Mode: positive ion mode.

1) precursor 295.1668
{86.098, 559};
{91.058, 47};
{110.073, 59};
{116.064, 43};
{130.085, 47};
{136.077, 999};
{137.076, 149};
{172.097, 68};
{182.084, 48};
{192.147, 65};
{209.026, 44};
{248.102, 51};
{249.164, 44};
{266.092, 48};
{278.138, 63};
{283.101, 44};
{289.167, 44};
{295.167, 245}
Composition C15H23N2O4+; not identified further. This scan alone may not settle the call. RT = 137 s

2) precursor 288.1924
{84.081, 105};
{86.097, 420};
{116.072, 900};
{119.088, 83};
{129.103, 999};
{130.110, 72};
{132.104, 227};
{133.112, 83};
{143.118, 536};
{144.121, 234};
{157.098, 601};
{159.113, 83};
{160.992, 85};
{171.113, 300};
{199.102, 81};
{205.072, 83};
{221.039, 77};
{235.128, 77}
Composition C13H26N3O4+; not identified further. This scan alone may not settle the call. RT = 137 s

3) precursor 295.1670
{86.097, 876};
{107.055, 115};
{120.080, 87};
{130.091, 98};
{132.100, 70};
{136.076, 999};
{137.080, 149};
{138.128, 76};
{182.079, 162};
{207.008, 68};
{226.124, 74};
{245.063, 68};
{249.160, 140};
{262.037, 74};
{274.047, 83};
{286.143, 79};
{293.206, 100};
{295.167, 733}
Low-mass fragments fit 138.128 C9H16N+, 136.076 C8H10NO+, 120.080 C8H10N+. RT = 138 s

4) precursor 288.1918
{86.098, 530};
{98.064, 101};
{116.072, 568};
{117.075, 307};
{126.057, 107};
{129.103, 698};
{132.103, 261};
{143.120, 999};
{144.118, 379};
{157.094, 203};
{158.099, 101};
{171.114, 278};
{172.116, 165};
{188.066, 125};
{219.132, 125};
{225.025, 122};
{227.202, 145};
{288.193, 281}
Ion C13H26N3O4+, likely [M+H]+ of C13H25N3O4; structure open. Some main peaks are unassigned, so the spectrum may be mixed. RT = 138 s

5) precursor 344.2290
{89.061, 419};
{116.071, 22};
{133.087, 416};
{134.090, 27};
{177.113, 180} [C8H17O4+ from *CCOCCOCCOCCO];
{178.116, 20};
{187.108, 19};
{200.139, 24};
{201.124, 18};
{221.138, 73};
{228.140, 28};
{239.150, 29};
{265.164, 15};
{283.177, 21};
{327.202, 999} [C14H31O8+ (loss of NH3)];
{328.207, 184};
{329.210, 20};
{344.229, 41} [C14H34NO8+ (precursor)]
Likely heptaethylene glycol, OCCOCCOCCOCCOCCOCCOCCO (C14H30O8, [M+NH4]+). This scan alone may not settle the call. Confidence 0.89. RT = 141 s.
Possible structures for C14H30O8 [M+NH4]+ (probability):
- heptaethylene glycol, OCCOCCOCCOCCOCCOCCOCCO, p=0.89
- other, p=0.11

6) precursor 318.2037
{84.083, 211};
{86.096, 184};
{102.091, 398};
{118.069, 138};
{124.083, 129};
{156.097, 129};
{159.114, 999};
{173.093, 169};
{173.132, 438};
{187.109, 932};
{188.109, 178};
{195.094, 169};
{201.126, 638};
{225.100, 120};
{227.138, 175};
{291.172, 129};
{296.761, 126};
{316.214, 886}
Ion formula probably C14H28N3O5+. This scan alone may not settle the call. RT = 141 s

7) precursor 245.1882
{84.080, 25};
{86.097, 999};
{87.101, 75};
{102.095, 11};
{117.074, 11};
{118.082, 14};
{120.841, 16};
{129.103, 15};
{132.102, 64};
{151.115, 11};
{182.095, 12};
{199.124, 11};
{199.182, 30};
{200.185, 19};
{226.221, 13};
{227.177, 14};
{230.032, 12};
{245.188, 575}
Low-mass fragments fit 86.097 C5H12N+. RT = 143 s

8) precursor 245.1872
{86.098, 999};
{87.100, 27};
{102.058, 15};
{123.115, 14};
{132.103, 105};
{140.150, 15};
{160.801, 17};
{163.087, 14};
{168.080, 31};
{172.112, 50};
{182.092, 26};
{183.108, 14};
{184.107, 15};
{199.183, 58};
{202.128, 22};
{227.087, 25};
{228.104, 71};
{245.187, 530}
Composition C12H25N2O3+; not identified further. This scan alone may not settle the call. RT = 144 s

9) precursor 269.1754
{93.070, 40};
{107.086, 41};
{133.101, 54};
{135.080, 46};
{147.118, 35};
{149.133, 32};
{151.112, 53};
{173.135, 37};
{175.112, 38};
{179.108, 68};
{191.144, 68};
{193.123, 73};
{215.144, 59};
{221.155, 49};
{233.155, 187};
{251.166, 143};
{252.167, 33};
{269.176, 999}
Composition C15H25O4+; not identified further. This scan alone may not settle the call. RT = 147 s

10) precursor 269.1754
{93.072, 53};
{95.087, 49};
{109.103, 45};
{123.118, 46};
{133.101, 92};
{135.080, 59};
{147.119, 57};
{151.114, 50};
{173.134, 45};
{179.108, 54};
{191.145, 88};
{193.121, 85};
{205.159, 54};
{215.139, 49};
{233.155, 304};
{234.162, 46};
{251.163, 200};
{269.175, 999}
Composition C15H25O4+; not identified further. This scan alone may not settle the call. RT = 148 s

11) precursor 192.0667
{89.006, 18};
{118.945, 31};
{128.050, 91} [C9H6N+ (loss of CH2O2 + H2O)];
{132.045, 54} [C8H6NO+ from *C1C(O)=Nc2ccccc21];
{133.047, 44};
{146.060, 999} [C9H8NO+ (loss of CH2O2)];
{147.063, 19};
{155.127, 17};
{157.067, 38};
{162.103, 34};
{166.074, 40};
{167.086, 36};
{167.976, 45};
{167.996, 33};
{169.971, 25};
{174.056, 340} [C10H8NO2+ (loss of H2O)];
{192.065, 176} [C10H10NO3+ (precursor)]
Likely (2-oxo-2,3-dihydro-1H-indol-3-yl)acetic acid, O=C(O)CC1C(O)=Nc2ccccc21 (C10H9NO3, [M+H]+). Likely class: Indoles and derivatives. Confidence 0.77. RT = 148 s.
Possible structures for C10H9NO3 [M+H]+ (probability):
- (2-oxo-2,3-dihydro-1H-indol-3-yl)acetic acid, O=C(O)CC1C(O)=Nc2ccccc21, p=0.77
- 4-hydroxy-1,2-dihydroquinoline-2-carboxylic acid, O=C(O)C1C=C(O)c2ccccc2N1, p=0.03
- other, p=0.20

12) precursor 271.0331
{92.050, 78} [C6H6N+];
{108.046, 135};
{110.058, 16};
{116.029, 58};
{147.116, 17};
{151.113, 17};
{156.012, 999} [C6H6NO2S+];
{157.015, 110};
{158.009, 21};
{159.115, 16};
{163.148, 15};
{191.144, 15};
{192.145, 15};
{223.170, 15};
{233.153, 35};
{251.168, 46};
{269.175, 209};
{271.032, 542} [C9H11N4O2S2+ (precursor)]
[M+H]+ of C9H10N4O2S2; best candidate, uncertain: sulfamethizole, Cc1nnc(NS(=O)(=O)c2ccc(N)cc2)s1. This scan alone may not settle the call. Confidence 0.60. RT = 149 s.
Possible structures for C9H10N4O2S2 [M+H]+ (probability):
- sulfamethizole, Cc1nnc(NS(=O)(=O)c2ccc(N)cc2)s1, p=0.60
- other, p=0.40

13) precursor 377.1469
{99.046, 36};
{116.072, 64};
{141.104, 42};
{164.114, 41};
{172.087, 170} [C10H10N3+];
{189.046, 34};
{201.122, 38} [C9H17N2O3+];
{207.101, 37} [C12H15O3+];
{216.077, 40} [C11H10N3O2+];
{243.087, 465};
{244.087, 61} [C16H10N3+];
{245.190, 37};
{263.138, 39} [C14H19N2O3+];
{323.203, 65};
{341.206, 67};
{359.219, 50};
{360.153, 49};
{377.146, 999} [C17H21N4O6+ (precursor)]
[M+H]+ of C17H20N4O6; best candidate, uncertain: Riboflavin, Cc1cc2nc3c(=O)[nH]c(=O)nc-3n(CC(O)C(O)C(O)CO)c2cc1C. Confidence 0.58. RT = 149 s.
Possible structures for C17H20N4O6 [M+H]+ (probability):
- Riboflavin, Cc1cc2nc3c(=O)[nH]c(=O)nc-3n(CC(O)C(O)C(O)CO)c2cc1C, p=0.58
- Cc1ccc2c(nc3c(=O)[nH]c(=O)nc-3n2CC(O)C(O)C(O)CO)c1C, p=0.04
- other, p=0.38

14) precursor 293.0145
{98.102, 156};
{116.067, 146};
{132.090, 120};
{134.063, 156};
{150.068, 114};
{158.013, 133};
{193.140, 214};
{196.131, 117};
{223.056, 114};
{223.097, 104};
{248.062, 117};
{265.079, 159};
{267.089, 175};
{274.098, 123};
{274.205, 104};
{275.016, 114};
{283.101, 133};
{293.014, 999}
Composition C9H10N4NaO2S2+; not identified further. Another ion of the same compound would help confirm this. RT = 149 s

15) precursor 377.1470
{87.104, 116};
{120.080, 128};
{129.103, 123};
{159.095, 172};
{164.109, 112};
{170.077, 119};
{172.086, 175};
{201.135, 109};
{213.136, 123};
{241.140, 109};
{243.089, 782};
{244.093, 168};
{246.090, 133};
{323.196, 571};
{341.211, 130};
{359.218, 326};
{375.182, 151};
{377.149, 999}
Low-mass fragments fit 120.080 C8H10N+. RT = 151 s

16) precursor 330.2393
{86.097, 377} [C5H12N+];
{126.877, 80};
{134.095, 63} [C9H12N+];
{136.077, 457};
{144.074, 61};
{165.067, 59};
{169.139, 59};
{185.164, 487} [C10H21N2O+];
{186.164, 219};
{211.160, 64};
{213.160, 999} [C11H21N2O2+];
{214.166, 106};
{215.139, 83} [C10H19N2O3+];
{217.156, 99};
{229.039, 71};
{268.106, 66};
{308.016, 125};
{328.228, 97}
Ion formula probably C16H32N3O4+. Confidence 0.56. RT = 153 s.
Possible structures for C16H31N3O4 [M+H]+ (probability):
- Leu-Val-Val, CC(C)CC(N)C(=O)NC(C(=O)NC(C(=O)O)C(C)C)C(C)C, p=0.21
- Val-Ile-Val, CCC(C)C(NC(=O)C(N)C(C)C)C(=O)NC(C(=O)O)C(C)C, p=0.05
- Ile-Val-Val, CCC(C)C(N)C(=O)NC(C(=O)NC(C(=O)O)C(C)C)C(C)C, p=0.04
- other, p=0.70

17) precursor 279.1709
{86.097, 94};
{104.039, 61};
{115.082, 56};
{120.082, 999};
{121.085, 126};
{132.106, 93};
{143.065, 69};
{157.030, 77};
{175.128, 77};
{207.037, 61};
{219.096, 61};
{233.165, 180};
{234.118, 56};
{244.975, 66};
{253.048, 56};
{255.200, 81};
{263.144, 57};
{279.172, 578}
Composition C15H23N2O3+; not identified further. This scan alone may not settle the call. RT = 153 s

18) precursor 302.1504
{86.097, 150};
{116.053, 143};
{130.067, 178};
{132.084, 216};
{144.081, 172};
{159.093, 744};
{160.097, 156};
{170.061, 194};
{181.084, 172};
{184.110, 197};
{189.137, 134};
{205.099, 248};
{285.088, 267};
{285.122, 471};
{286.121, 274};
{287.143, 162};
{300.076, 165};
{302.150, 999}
Ion formula probably C16H20N3O3+. RT = 154 s

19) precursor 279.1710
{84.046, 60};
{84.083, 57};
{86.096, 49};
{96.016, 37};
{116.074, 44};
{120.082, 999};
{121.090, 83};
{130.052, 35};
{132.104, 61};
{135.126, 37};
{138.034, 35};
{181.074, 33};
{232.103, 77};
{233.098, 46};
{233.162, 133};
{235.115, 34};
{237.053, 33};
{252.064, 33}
Ion formula probably C15H23N2O3+. This scan alone may not settle the call. RT = 154 s

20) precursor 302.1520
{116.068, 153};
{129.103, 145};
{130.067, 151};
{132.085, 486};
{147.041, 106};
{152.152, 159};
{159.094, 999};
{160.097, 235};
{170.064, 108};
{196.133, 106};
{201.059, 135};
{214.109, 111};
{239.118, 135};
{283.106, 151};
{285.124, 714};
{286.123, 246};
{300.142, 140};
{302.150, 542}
Composition C16H20N3O3+; not identified further. This scan alone may not settle the call. RT = 154 s

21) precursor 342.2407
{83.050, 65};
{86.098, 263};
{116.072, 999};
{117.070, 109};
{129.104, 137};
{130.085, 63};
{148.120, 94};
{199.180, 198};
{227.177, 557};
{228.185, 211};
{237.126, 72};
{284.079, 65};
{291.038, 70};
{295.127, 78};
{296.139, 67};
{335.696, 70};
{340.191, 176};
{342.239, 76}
Ion formula probably C17H32N3O4+. This scan alone may not settle the call. RT = 155 s

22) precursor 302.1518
{86.099, 90};
{116.072, 113};
{120.079, 65};
{125.069, 85};
{129.103, 64};
{132.082, 165};
{142.068, 56};
{159.093, 633};
{170.061, 203} [C11H8NO+];
{172.078, 82};
{188.181, 57};
{239.094, 65};
{241.087, 65};
{257.127, 72} [C15H17N2O2+ (loss of CH3NO)];
{285.122, 999} [C16H17N2O3+ (loss of NH3)];
{286.126, 121};
{300.168, 89};
{302.154, 299}
[M+H]+ of C16H19N3O3; a weak lead is trp-pro, NC(Cc1c[nH]c2ccccc12)C(=O)N1CCCC1C(=O)O or something close to it. This scan alone may not settle the call. Confidence 0.68. RT = 155 s.
Possible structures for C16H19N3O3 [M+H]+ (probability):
- trp-pro, NC(Cc1c[nH]c2ccccc12)C(=O)N1CCCC1C(=O)O, p=0.35
- NC(Cc1cc2ccccc2[nH]1)C(=O)N1CCCC1C(=O)O, p=0.03
- other, p=0.62

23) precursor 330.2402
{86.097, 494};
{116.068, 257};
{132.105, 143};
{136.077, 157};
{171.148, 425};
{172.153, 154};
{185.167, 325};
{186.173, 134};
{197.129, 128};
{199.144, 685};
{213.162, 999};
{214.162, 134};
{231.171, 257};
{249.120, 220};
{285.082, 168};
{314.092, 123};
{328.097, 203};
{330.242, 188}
Ion formula probably C16H32N3O4+. This scan alone may not settle the call. Some main peaks are unassigned, so the spectrum may be mixed. RT = 155 s

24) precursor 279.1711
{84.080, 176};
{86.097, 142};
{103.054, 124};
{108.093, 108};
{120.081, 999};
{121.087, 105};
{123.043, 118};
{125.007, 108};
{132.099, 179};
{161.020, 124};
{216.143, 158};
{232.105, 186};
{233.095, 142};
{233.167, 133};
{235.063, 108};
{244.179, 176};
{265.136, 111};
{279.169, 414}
Ion C15H23N2O3+, likely [M+H]+ of C15H22N2O3; structure open. RT = 155 s

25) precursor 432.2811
{89.060, 226} [C4H9O2+ from *CCOCCO];
{131.073, 10};
{133.087, 336} [C6H13O3+ from *CCOCCOCCO];
{134.090, 14};
{177.113, 157} [C8H17O4+ from *CCOCCOCCOCCO];
{178.117, 10};
{221.139, 51} [C10H21O5+ from *CCOCCOCCOCCOCCO];
{265.165, 17};
{283.174, 22};
{309.193, 14};
{327.204, 33};
{371.230, 34};
{415.254, 999} [C18H39O10+ (loss of NH3)];
{416.259, 158};
{417.259, 28};
{432.280, 386} [C18H42NO10+ (precursor)]
Likely Nonaethylene glycol, OCCOCCOCCOCCOCCOCCOCCOCCOCCO (C18H38O10, [M+NH4]+). Likely class: Organooxygen compounds. Confidence 0.87. RT = 156 s.
Possible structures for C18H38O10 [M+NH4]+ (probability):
- Nonaethylene glycol, OCCOCCOCCOCCOCCOCCOCCOCCOCCO, p=0.87
- other, p=0.13

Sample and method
Source: Homo sapiens
Mass spectrometer: maXis
Study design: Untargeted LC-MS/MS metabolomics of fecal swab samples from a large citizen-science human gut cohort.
Material: feces
Clinical group: unhealthy (not otherwise specified)
Extract: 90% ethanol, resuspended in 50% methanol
Study: AmericanGut3K dataset
Tags: Fecal
Accession: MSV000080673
